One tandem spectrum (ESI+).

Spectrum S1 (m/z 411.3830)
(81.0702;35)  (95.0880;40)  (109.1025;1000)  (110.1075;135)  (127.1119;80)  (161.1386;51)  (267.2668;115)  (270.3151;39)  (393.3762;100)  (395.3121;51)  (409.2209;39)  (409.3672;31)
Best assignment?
Ion formula C26H51O3+; adduct and structure open. This scan alone may not settle the call. Retention time: 8.4 min.

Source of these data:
Source: Homo sapiens
Instrument: maXis
Study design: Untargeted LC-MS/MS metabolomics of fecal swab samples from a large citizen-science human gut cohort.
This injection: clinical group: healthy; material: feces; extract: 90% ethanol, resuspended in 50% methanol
Title: AmericanGut3K dataset
Tags: Fecal
